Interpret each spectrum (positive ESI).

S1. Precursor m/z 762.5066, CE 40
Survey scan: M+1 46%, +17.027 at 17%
1. m/z 53.0394: 46 "C4H5+"
2. m/z 55.0551: 53 "C4H7+"
3. m/z 57.0708: 167 "C4H9+"
4. m/z 65.0392: 36
5. m/z 67.0550: 219 "C5H7+"
6. m/z 71.0862: 88 "C5H11+"
7. m/z 79.0548: 216 "C6H7+"
8. m/z 81.0704: 183 "C6H9+"
9. m/z 83.0859: 46 "C6H11+"
10. m/z 85.1016: 46 "C6H13+"
11. m/z 86.0968: 44 "C5H12N+"
12. m/z 91.0546: 335 "C7H7+"
13. m/z 93.0702: 121 "C7H9+"
14. m/z 95.0859: 123 "C7H11+"
15. m/z 97.1014: 29
16. m/z 105.0701: 141 "C8H9+"
17. m/z 107.0856: 35
18. m/z 109.1012: 44 "C8H13+"
19. m/z 115.0542: 28
20. m/z 117.0699: 108 "C9H9+"
21. m/z 119.0856: 66 "C9H11+"
22. m/z 121.1006: 21
23. m/z 124.9998: 20
24. m/z 128.0618: 25
25. m/z 129.0700: 71 "C10H9+"
26. m/z 131.0854: 104 "C10H11+"
27. m/z 133.1009: 30
28. m/z 141.0698: 30
29. m/z 143.0850: 47 "C11H11+"
30. m/z 145.1010: 39
31. m/z 157.1013: 31
32. m/z 184.0730: 132
33. m/z 282.2774: 35
34. m/z 313.2727: 58 "C19H37O3+"
35. m/z 385.2739: 22
36. m/z 621.4865: 999
Annotation: The ion is C43H73NO8P+. Class: Glycerophospholipids. Confidence 1.00. Observed at 5.8 min.

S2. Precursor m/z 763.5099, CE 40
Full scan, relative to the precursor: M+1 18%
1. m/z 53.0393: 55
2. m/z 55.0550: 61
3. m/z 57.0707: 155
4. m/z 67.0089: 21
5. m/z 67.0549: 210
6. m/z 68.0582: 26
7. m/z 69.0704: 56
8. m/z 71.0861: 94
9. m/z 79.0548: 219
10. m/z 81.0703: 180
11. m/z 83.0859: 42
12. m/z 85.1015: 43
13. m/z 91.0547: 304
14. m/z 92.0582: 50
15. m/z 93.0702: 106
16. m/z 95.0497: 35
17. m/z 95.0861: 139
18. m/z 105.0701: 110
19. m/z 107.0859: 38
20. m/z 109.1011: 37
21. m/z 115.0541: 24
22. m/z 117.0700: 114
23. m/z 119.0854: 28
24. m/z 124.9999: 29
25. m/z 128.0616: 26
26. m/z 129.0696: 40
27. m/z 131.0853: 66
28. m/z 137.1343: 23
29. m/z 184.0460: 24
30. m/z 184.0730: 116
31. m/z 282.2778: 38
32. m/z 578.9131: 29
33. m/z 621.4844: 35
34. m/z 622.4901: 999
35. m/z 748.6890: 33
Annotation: The ion is C43H73NO8P+. Class: Glycerophospholipids. The selected precursor is its M+1 isotope peak. Confidence 0.97. Observed at 5.8 min.

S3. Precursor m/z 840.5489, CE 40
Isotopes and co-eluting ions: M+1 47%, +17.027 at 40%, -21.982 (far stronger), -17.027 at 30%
1. m/z 60.0817: 42 "C3H10N+"
2. m/z 67.0550: 94 "C5H7+"
3. m/z 69.0711: 29
4. m/z 71.0735: 117
5. m/z 79.0546: 55 "C6H7+"
6. m/z 81.0705: 34
7. m/z 83.0861: 29
8. m/z 86.0970: 608 "C5H12N+"
9. m/z 91.0548: 78 "C7H7+"
10. m/z 93.0703: 33
11. m/z 95.0860: 44 "C7H11+"
12. m/z 98.9848: 42
13. m/z 99.8632: 23
14. m/z 105.0703: 29
15. m/z 109.1015: 25
16. m/z 124.9998: 175
17. m/z 146.9814: 192 "C2H5NaO4P+"
18. m/z 184.0730: 999
19. m/z 185.0771: 36
20. m/z 227.7518: 32
21. m/z 376.2983: 22
22. m/z 577.9046: 33
23. m/z 624.5060: 58
24. m/z 657.4839: 381
25. m/z 711.4462: 27
26. m/z 781.4794: 269 "C44H71NaO8P+ (loss of C3H9N)"
27. m/z 782.5601: 60
28. m/z 840.5469: 172 "C47H80NNaO8P+ (precursor)"
Annotation: Tentative composition C47H80NNaO8P+. Class: Glycerophospholipids. Confidence 0.61. Observed at 5.8 min.

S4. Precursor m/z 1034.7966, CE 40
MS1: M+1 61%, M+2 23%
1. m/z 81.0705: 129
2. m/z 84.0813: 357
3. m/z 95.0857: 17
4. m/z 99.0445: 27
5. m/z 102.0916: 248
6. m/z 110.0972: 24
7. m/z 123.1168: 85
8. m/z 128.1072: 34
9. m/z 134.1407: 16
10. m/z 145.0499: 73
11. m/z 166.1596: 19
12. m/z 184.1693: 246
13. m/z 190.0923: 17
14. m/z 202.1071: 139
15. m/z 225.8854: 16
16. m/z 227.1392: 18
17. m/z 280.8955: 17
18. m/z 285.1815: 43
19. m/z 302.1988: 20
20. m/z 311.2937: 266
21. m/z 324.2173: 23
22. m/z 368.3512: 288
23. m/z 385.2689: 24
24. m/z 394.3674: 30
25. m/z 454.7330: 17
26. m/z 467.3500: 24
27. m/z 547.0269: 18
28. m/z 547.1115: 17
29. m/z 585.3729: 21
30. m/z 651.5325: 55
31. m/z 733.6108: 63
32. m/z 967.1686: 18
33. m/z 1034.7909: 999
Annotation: Fragments with one fitting formula: 166.1596 C11H20N+, 123.1168 C9H15+, 110.0972 C7H12N+, 84.0813 C5H10N+, 81.0705 C6H9+. Often a marker: 84.0813 (lysine or pipecolate immonium); isomers are possible. Formula: undetermined. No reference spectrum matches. Observed at 5.8 min.

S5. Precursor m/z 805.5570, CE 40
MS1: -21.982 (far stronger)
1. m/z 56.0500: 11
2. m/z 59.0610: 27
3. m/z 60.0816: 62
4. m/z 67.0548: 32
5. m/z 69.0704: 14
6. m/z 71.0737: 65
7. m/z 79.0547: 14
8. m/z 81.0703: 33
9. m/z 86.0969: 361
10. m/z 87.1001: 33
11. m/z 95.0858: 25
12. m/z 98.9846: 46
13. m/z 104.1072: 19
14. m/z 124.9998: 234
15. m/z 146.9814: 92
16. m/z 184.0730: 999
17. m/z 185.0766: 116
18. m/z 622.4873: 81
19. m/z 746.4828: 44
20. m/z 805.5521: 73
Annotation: Likely the lipid PC 38:7 (C46H78NO8P, [M+H]+). The selected precursor is its M+1 isotope peak. Confidence 0.86. Observed at 5.8 min.

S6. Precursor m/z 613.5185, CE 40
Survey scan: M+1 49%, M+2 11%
1. m/z 53.0395: 80 "C4H5+"
2. m/z 55.0550: 143 "C4H7+"
3. m/z 57.0708: 516 "C4H9+"
4. m/z 65.0393: 54 "C5H5+"
5. m/z 67.0550: 470 "C5H7+"
6. m/z 69.0706: 179 "C5H9+"
7. m/z 71.0863: 292 "C5H11+"
8. m/z 79.0547: 367 "C6H7+"
9. m/z 81.0704: 394 "C6H9+"
10. m/z 83.0860: 163 "C6H11+"
11. m/z 85.1017: 164 "C6H13+"
12. m/z 91.0547: 536 "C7H7+"
13. m/z 93.0702: 250 "C7H9+"
14. m/z 95.0857: 328 "C7H11+"
15. m/z 97.0649: 56 "C6H9O+"
16. m/z 97.1016: 93 "C7H13+"
17. m/z 105.0701: 262 "C8H9+"
18. m/z 107.0856: 104 "C8H11+"
19. m/z 109.1015: 175 "C8H13+"
20. m/z 117.0697: 120 "C9H9+"
21. m/z 119.0855: 227 "C9H11+"
22. m/z 121.1014: 104 "C9H13+"
23. m/z 123.1173: 56 "C9H15+"
24. m/z 129.0700: 44 "C10H9+"
25. m/z 131.0856: 100 "C10H11+"
26. m/z 133.1011: 99 "C10H13+"
27. m/z 147.1171: 100 "C11H15+"
28. m/z 157.1015: 53 "C12H13+"
29. m/z 203.1791: 154 "C15H23+"
30. m/z 227.1764: 47
31. m/z 253.2547: 47 "C17H33O+"
32. m/z 269.2269: 52 "C20H29+"
33. m/z 321.0925: 43
34. m/z 327.2882: 999 "C20H39O3+"
35. m/z 525.3740: 46
36. m/z 613.5183: 744 "C40H69O4+ (precursor)"
Annotation: Tentative composition C40H69O4+. Observed at 5.9 min.

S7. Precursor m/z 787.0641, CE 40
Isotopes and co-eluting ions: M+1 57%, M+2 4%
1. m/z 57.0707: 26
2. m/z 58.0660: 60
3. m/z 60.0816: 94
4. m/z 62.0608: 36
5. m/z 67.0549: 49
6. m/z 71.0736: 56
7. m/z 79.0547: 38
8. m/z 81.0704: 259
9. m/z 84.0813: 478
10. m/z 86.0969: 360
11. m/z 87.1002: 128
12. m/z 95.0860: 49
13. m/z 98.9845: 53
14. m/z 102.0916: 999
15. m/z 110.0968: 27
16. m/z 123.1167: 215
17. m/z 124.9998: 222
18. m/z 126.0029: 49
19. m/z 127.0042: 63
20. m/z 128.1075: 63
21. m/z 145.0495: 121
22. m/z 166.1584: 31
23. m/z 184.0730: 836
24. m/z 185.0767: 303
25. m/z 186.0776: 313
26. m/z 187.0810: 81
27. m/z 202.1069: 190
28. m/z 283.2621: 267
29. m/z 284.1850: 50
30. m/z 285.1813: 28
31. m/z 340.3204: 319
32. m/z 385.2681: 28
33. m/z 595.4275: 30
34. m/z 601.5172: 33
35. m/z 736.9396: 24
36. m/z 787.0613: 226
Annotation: Fragments with one fitting formula: 123.1167 C9H15+, 86.0969 C5H12N+, 84.0813 C5H10N+, 81.0704 C6H9+, 60.0816 C3H10N+, 58.0660 C3H8N+. Often a marker: 84.0813 (lysine or pipecolate immonium); isomers are possible. Formula: undetermined. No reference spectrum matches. Observed at 5.9 min.

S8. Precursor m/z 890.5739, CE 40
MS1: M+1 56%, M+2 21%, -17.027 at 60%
1. m/z 63.0843: 36
2. m/z 67.0549: 165 "C5H7+"
3. m/z 71.0863: 78 "C5H11+"
4. m/z 79.0548: 138 "C6H7+"
5. m/z 81.0704: 159 "C6H9+"
6. m/z 86.0967: 225
7. m/z 91.0547: 168 "C7H7+"
8. m/z 95.0859: 125 "C7H11+"
9. m/z 98.0046: 45
10. m/z 98.9848: 45 "H4O4P+"
11. m/z 104.1071: 44
12. m/z 105.0700: 89 "C8H9+"
13. m/z 118.9466: 47
14. m/z 119.0860: 71 "C9H11+"
15. m/z 124.9997: 100 "C2H6O4P+"
16. m/z 138.8187: 54
17. m/z 146.9821: 49
18. m/z 184.0727: 519
19. m/z 216.7689: 50
20. m/z 229.1855: 51
21. m/z 267.2762: 49
22. m/z 327.2883: 266 "C20H39O3+"
23. m/z 502.3275: 78
24. m/z 532.3212: 50
25. m/z 565.0085: 54
26. m/z 613.5180: 999 "C40H69O4+"
27. m/z 800.1129: 52
28. m/z 805.5458: 52
Annotation: Tentative composition C46H85NO13P+. Class: Glycerophospholipids. Confidence 0.75. Observed at 5.9 min.

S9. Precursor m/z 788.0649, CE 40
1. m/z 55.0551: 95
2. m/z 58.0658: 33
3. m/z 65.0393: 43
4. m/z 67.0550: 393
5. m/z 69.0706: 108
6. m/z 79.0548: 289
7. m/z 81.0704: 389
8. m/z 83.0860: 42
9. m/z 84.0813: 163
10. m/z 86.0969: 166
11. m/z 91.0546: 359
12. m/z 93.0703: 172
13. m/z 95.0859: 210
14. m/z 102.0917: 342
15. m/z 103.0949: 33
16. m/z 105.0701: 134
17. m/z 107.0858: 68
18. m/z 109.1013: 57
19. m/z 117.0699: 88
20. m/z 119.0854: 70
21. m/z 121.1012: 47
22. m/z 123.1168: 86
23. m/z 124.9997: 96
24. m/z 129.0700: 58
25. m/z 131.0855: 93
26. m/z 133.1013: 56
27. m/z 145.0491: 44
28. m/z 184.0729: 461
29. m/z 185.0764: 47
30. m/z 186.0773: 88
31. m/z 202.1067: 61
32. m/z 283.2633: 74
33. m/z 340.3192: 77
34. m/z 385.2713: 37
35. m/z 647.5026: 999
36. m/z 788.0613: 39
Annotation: Fragments with one fitting formula: 133.1013 C10H13+, 131.0855 C10H11+, 129.0700 C10H9+, 123.1168 C9H15+, 119.0854 C9H11+, 117.0699 C9H9+, 109.1013 C8H13+, 107.0858 C8H11+, 105.0701 C8H9+, 95.0859 C7H11+, 93.0703 C7H9+, 91.0546 C7H7+, 86.0969 C5H12N+, 84.0813 C5H10N+, 81.0704 C6H9+, 79.0548 C6H7+, 69.0706 C5H9+, 67.0550 C5H7+, 55.0551 C4H7+. Often a marker: 91.0546 (benzyl or tropylium), 84.0813 (lysine or pipecolate immonium); isomers are possible. Formula: undetermined. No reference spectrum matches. The spectrum may be mixed. Observed at 5.9 min.

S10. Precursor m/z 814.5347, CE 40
1. m/z 60.0816: 56 "C3H10N+"
2. m/z 71.0736: 39
3. m/z 86.0969: 297 "C5H12N+"
4. m/z 98.9845: 44
5. m/z 104.1073: 22
6. m/z 124.9998: 215
7. m/z 184.0730: 999
8. m/z 673.5164: 17
Annotation: Tentative composition C45H78NNaO8P+. Class: Glycerophospholipids. Confidence 0.67. The spectrum may be mixed. Observed at 6.0 min.

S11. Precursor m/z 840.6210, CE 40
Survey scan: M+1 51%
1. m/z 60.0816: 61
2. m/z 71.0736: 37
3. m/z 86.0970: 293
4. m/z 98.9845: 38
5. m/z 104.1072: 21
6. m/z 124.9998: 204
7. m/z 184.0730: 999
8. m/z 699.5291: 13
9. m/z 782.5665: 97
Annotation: Fragments with one fitting formula: 86.0970 C5H12N+, 60.0816 C3H10N+. Formula: undetermined. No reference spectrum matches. Observed at 6.0 min.

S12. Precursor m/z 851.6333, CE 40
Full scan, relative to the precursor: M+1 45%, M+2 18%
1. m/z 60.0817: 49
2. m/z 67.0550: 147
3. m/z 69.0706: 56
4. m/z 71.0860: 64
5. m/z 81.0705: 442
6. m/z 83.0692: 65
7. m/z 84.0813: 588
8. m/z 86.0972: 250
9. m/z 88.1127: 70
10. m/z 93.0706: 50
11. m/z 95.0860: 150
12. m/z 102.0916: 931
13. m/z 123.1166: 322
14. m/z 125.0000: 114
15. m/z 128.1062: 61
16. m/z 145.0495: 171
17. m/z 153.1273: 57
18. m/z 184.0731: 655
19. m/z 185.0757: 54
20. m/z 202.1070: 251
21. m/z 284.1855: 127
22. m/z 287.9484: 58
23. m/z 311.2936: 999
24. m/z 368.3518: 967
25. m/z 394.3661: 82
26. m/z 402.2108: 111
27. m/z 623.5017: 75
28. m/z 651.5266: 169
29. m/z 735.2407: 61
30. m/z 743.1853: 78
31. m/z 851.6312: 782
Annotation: Fragments with one fitting formula: 123.1166 C9H15+, 95.0860 C7H11+, 93.0706 C7H9+, 88.1127 C5H14N+, 86.0972 C5H12N+, 84.0813 C5H10N+, 81.0705 C6H9+, 71.0860 C5H11+, 69.0706 C5H9+, 67.0550 C5H7+. Often a marker: 84.0813 (lysine or pipecolate immonium); isomers are possible. Formula: undetermined. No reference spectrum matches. Observed at 6.0 min.

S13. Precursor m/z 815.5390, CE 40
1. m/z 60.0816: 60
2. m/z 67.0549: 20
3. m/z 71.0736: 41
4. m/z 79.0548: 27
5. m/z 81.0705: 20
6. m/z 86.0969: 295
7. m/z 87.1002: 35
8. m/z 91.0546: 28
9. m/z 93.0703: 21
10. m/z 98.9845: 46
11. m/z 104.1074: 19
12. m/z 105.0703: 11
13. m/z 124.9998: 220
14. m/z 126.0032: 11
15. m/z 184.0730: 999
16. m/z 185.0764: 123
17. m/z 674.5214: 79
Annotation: Fragments with one fitting formula: 86.0969 C5H12N+, 60.0816 C3H10N+. Formula: undetermined. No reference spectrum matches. The spectrum may be mixed. Observed at 6.0 min.

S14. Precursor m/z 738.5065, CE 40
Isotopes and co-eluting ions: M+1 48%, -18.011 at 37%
1. m/z 55.0550: 135 "C4H7+"
2. m/z 57.0706: 212 "C4H9+"
3. m/z 59.9282: 43
4. m/z 67.0549: 238 "C5H7+"
5. m/z 69.0707: 67 "C5H9+"
6. m/z 71.0862: 139 "C5H11+"
7. m/z 79.0547: 221 "C6H7+"
8. m/z 81.0705: 247 "C6H9+"
9. m/z 83.0861: 84 "C6H11+"
10. m/z 86.0968: 169 "C5H12N+"
11. m/z 91.0544: 308 "C7H7+"
12. m/z 93.0702: 108 "C7H9+"
13. m/z 95.0859: 181 "C7H11+"
14. m/z 105.0699: 143 "C8H9+"
15. m/z 107.0855: 53 "C8H11+"
16. m/z 109.1012: 88 "C8H13+"
17. m/z 117.0700: 137 "C9H9+"
18. m/z 119.0854: 85 "C9H11+"
19. m/z 121.1013: 54 "C9H13+"
20. m/z 124.9997: 57 "C2H6O4P+"
21. m/z 131.0857: 95 "C10H11+"
22. m/z 145.1012: 74 "C11H13+"
23. m/z 184.0731: 511
24. m/z 201.1642: 54 "C15H21+"
25. m/z 294.3160: 56 "C20H40N+"
26. m/z 313.2730: 399 "C19H37O3+"
27. m/z 394.1821: 57
28. m/z 525.1463: 55
29. m/z 539.4620: 56
30. m/z 594.9009: 59
31. m/z 597.4870: 999
32. m/z 712.8044: 60
Annotation: The ion is C41H73NO8P+. Class: Glycerophospholipids. Confidence 0.99. Observed at 6.0 min.

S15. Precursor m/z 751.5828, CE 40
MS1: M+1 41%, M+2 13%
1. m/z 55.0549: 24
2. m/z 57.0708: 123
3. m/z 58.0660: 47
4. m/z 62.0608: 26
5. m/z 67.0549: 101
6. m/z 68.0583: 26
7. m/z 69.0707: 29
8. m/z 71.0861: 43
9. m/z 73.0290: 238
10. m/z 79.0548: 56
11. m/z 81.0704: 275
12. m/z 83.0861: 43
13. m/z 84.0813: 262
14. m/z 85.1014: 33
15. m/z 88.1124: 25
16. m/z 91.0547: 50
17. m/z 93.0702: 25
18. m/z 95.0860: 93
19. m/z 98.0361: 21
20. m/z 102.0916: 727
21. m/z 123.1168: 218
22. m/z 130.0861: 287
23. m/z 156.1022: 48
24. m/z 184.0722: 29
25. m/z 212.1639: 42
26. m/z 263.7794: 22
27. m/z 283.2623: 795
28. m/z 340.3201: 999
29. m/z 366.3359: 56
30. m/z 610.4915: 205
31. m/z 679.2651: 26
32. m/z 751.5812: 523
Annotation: Fragments with one fitting formula: 123.1168 C9H15+, 95.0860 C7H11+, 84.0813 C5H10N+, 81.0704 C6H9+, 79.0548 C6H7+, 73.0290 C3H5O2+, 67.0549 C5H7+, 57.0708 C4H9+. Often a marker: 84.0813 (lysine or pipecolate immonium); isomers are possible. Tentative formulas, best first: C43H79N2O8+, score 0.23. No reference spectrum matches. Observed at 6.0 min.

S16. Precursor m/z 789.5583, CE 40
1. m/z 55.0550: 38
2. m/z 56.0503: 17
3. m/z 60.0816: 56 "C3H10N+"
4. m/z 67.0550: 225 "C5H7+"
5. m/z 68.0584: 17
6. m/z 69.0705: 44 "C5H9+"
7. m/z 71.0735: 37
8. m/z 79.0548: 153 "C6H7+"
9. m/z 81.0705: 163 "C6H9+"
10. m/z 82.0735: 17
11. m/z 83.0861: 23
12. m/z 86.0969: 298 "C5H12N+"
13. m/z 87.1003: 30
14. m/z 91.0546: 151 "C7H7+"
15. m/z 92.0578: 37
16. m/z 93.0702: 83 "C7H9+"
17. m/z 95.0859: 83 "C7H11+"
18. m/z 96.0894: 17
19. m/z 98.9842: 56 "H4O4P+"
20. m/z 104.1074: 18
21. m/z 105.0701: 68 "C8H9+"
22. m/z 107.0856: 30
23. m/z 109.1015: 38
24. m/z 117.0698: 31
25. m/z 119.0858: 45 "C9H11+"
26. m/z 121.1012: 21
27. m/z 123.1172: 17
28. m/z 124.9997: 234 "C2H6O4P+"
29. m/z 129.0695: 23
30. m/z 131.0853: 42 "C10H11+"
31. m/z 133.1010: 20
32. m/z 184.0730: 999
33. m/z 185.0765: 132
34. m/z 647.5021: 29
35. m/z 648.5059: 549
36. m/z 789.5513: 18 "C45H78N2O7P+ (precursor)"
Annotation: A weak lead: PE O-40:9, C45H74NO7P, [M+NH4]+. Another ion of the same compound would help confirm this. Confidence 0.51. The spectrum may be mixed. Observed at 6.0 min.

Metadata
Source: Mus musculus
MS platform: Thermo Q Exactive Plus Orbitrap
Run details: material: heart; method: positive ion mode, reversed phase C18; treatment: transverse aortic constriction; genotype: Fgf21 floxed control (wild type); time: 2 weeks post-surgery; chromatography: Reversed phase; ACQUITY UPLC CSH C18 (100 x 2.1mm,1.7um)
Data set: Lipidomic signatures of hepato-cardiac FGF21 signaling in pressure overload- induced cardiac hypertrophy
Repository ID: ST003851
